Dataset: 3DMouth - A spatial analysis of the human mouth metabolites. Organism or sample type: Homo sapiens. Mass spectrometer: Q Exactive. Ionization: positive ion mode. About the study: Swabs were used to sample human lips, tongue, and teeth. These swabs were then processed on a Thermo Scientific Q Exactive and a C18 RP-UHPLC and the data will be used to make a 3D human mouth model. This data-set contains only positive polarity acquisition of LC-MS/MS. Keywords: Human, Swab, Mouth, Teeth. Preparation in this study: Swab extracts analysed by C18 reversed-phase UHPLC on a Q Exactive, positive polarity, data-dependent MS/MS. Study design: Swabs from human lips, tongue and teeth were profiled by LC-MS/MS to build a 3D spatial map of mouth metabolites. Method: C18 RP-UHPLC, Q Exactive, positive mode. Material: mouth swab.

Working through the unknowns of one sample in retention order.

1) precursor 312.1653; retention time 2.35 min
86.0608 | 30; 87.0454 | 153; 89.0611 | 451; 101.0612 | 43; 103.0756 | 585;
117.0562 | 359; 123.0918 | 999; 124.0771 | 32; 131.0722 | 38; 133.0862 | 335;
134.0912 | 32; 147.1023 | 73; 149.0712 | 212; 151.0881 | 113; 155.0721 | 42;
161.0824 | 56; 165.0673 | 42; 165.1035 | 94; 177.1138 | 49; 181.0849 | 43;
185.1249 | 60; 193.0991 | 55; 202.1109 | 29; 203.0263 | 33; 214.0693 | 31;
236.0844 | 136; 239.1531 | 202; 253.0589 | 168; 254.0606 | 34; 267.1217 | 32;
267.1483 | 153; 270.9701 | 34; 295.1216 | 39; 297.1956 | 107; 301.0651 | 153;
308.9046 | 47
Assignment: Tentative composition C12H26NO8+. Another ion of the same compound would help confirm this. Much of the strong signal is not assigned to this ion.

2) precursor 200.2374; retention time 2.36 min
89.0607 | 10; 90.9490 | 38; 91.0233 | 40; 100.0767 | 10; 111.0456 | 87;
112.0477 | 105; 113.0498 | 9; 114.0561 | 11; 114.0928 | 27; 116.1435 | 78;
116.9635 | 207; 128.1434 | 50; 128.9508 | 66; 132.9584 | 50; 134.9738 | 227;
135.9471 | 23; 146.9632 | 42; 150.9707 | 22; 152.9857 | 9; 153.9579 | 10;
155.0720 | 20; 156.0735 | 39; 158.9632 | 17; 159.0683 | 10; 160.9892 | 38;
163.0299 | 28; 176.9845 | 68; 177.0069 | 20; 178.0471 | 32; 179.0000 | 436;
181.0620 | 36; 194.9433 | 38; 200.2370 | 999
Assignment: Tentative composition C13H30N+.

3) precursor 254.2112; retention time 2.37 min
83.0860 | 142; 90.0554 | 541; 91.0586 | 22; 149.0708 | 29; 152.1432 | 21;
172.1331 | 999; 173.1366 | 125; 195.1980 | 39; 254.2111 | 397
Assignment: Tentative composition C15H28NO2+. (p = 0.55).
Annotated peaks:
- 254.2111 precursor
- 172.1331 C9H18NO2+ (loss of C6H10)
- 90.0554 C3H8NO2+
- 83.0860 C6H11+

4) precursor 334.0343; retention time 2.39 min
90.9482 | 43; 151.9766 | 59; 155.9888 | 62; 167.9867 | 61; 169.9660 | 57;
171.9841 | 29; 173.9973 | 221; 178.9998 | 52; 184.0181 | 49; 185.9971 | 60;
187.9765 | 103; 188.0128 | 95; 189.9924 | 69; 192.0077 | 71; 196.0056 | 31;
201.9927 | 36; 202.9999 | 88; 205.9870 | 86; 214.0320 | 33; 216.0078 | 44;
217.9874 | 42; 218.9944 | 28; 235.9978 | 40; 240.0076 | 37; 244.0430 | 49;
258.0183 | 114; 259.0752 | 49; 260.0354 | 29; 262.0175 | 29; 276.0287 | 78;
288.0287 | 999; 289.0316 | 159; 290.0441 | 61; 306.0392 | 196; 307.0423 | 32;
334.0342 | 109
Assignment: Likely iron adduct ion: FeC11H18O8+. (p = 0.80)

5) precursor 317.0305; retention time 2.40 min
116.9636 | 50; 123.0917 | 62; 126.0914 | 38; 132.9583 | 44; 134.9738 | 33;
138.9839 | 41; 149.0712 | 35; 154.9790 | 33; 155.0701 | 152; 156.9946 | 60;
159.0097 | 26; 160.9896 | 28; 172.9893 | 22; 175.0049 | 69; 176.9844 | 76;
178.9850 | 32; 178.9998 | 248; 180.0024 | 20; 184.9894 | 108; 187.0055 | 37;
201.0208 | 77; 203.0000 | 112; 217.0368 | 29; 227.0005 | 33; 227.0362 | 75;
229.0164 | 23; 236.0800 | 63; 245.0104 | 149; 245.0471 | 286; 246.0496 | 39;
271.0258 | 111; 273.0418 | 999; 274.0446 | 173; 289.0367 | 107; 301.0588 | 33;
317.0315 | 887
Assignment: Precursor loses CO to 289.0367, CO2 to 273.0418, CH2O2 to 271.0258, C5H8O4 to 184.9894. Candidate ion formulas, none certain: C12H13O8S+, score 0.27. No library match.

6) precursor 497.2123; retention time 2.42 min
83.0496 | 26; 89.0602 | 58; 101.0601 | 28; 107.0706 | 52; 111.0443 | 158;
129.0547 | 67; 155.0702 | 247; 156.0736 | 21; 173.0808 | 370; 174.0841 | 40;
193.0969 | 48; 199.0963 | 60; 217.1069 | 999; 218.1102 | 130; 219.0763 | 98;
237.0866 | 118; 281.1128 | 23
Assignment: Likely magnesium adduct ion: MgC17H37N4O9S+. A better scan would help confirm this. (p = 0.76)

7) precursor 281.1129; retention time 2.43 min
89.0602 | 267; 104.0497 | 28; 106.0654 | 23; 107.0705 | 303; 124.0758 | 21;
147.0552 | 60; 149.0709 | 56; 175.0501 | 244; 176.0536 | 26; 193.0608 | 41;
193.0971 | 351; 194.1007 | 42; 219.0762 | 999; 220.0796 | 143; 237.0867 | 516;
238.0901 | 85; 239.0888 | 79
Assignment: Small ions: 107.0705 C4H11O3+, 89.0602 C4H9O2+. Commonly read as 89.0602 (polyethylene glycol unit), though other structures fit. Candidate ion formulas, none certain: C13H17N2O5+, score 0.39. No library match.

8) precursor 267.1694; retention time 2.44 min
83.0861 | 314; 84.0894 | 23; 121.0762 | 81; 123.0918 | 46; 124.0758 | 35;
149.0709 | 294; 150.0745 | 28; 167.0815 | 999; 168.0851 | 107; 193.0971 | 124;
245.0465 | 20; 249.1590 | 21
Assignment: Tentative composition C14H23N2O3+. (p = 0.86).
Annotated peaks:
- 193.0971 C10H13N2O2+ (loss of C4H10O)
- 167.0815 C8H11N2O2+
- 149.0709 C8H9N2O+
- 123.0918 C7H11N2+
- 121.0762 C7H9N2+
- 83.0861 C6H11+

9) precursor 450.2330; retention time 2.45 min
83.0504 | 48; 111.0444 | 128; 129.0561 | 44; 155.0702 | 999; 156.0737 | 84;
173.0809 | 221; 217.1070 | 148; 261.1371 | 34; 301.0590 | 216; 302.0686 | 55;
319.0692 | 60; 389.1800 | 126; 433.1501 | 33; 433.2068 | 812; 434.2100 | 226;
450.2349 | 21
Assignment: Likely 1,4,7,14,17,20-hexaoxacyclohexacosane-8,13,21,26-tetrone, O=C1CCCCC(=O)OCCOCCOC(=O)CCCCC(=O)OCCOCCO1 (C20H32O10, [M+NH4]+). Class: Carboxylic acids and derivatives. (p = 0.73).
Annotated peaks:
- 450.2349 precursor
- 433.2068 C20H33O10+ (loss of NH3)
- 389.1800 C18H29O9+ (loss of C2H7NO)
- 217.1070 C10H17O5+
- 173.0809 C8H13O4+
- 129.0561 C6H9O3+
- 111.0444 C6H7O2+
- 83.0504 C5H7O+
Candidates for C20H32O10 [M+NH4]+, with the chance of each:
- 1,4,7,14,17,20-hexaoxacyclohexacosane-8,13,21,26-tetrone, O=C1CCCCC(=O)OCCOCCOC(=O)CCCCC(=O)OCCOCCO1, p=0.73
- something else, p=0.27

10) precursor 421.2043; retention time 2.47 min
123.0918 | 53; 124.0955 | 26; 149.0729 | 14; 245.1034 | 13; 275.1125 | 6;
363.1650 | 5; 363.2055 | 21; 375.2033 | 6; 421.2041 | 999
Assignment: Ion formula C17H34NaO10+; adduct and structure open. Another ion of the same compound would help confirm this.

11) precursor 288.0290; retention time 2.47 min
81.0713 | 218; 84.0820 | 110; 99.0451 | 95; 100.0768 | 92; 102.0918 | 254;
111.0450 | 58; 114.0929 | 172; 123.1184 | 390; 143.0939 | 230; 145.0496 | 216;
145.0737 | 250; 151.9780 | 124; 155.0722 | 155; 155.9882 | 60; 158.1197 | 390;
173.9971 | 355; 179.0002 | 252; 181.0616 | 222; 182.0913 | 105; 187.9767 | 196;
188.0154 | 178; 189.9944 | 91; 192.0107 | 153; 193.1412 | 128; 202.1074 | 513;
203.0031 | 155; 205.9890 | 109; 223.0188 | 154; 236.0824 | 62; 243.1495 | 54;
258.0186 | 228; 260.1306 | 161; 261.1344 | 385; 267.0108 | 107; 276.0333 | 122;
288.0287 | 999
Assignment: Precursor loses CH2O to 258.0186, C5H8O4 to 155.9882. Small ions: 84.0820 C5H10N+, 81.0713 C6H9+. Commonly read as 84.0820 (lysine or pipecolate immonium), though other structures fit. Formula: undetermined. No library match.

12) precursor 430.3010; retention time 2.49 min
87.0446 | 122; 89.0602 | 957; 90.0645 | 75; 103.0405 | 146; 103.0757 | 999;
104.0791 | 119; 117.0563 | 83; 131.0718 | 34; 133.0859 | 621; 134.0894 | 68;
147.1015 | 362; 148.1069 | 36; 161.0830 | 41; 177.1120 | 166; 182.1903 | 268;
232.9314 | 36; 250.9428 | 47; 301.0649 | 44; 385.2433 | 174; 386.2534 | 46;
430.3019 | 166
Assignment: Precursor loses C2H7N to 385.2433. Small ions: 89.0602 C4H9O2+, 87.0446 C4H7O2+. Commonly read as 89.0602 (polyethylene glycol unit), though other structures fit. Formula: undetermined. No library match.

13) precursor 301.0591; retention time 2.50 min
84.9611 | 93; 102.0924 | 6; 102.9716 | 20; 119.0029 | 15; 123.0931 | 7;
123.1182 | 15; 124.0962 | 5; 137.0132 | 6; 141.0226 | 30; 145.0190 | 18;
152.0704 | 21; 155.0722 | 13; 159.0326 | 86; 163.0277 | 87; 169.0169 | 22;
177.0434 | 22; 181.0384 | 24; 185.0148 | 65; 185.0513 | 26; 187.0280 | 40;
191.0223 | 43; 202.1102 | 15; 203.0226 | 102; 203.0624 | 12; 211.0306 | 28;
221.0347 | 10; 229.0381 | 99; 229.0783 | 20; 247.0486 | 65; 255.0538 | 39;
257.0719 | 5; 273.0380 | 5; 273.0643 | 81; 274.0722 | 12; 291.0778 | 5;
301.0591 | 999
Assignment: Likely metal adduct ion. (p = 0.79)

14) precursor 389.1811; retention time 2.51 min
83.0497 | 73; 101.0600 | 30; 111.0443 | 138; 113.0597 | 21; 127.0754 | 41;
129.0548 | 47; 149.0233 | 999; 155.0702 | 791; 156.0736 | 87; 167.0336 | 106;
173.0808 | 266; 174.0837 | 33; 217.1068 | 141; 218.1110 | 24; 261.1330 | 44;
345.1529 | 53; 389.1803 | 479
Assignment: [M+H]+ of C18H28O9; best candidate, uncertain: 1,4,7,14,17-pentaoxacyclotricosane-8,13,18,23-tetrone, O=C1CCCCC(=O)OCCOC(=O)CCCCC(=O)OCCOCCO1. (p = 0.65).
Annotated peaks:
- 389.1803 precursor
- 345.1529 C16H25O8+ (loss of C2H4O)
- 261.1330 C12H21O6+
- 217.1068 C10H17O5+
- 173.0808 C8H13O4+
- 167.0336 C8H7O4+
- 149.0233 C8H5O3+
- 129.0548 C6H9O3+
- 127.0754 C7H11O2+
- 111.0443 C6H7O2+
- 83.0497 C5H7O+
Candidates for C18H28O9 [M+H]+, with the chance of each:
- 1,4,7,14,17-pentaoxacyclotricosane-8,13,18,23-tetrone, O=C1CCCCC(=O)OCCOC(=O)CCCCC(=O)OCCOCCO1, p=0.65
- something else, p=0.35

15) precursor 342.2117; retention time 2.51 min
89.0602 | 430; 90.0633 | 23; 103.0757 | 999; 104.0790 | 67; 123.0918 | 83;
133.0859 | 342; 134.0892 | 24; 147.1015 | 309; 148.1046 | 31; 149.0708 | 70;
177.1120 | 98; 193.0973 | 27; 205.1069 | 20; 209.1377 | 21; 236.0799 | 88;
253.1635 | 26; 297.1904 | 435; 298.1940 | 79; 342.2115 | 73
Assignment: [M+NH4]+ of C14H28O8; a weak lead is COCCOCCOCCOCCOCCOCCOC=O or something close to it. (p = 0.51).
Annotated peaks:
- 342.2115 precursor
- 297.1904 C13H29O7+ (loss of CH3NO)
- 177.1120 C8H17O4+
- 147.1015 C7H15O3+
- 133.0859 C6H13O3+
- 103.0757 C5H11O2+
- 89.0602 C4H9O2+
Candidates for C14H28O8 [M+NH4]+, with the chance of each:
- COCCOCCOCCOCCOCCOCCOC=O, p=0.33
- something else, p=0.67

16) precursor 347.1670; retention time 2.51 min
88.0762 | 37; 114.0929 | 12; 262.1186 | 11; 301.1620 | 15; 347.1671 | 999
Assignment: Tentative composition C14H28NaO8+. Another ion of the same compound would help confirm this.
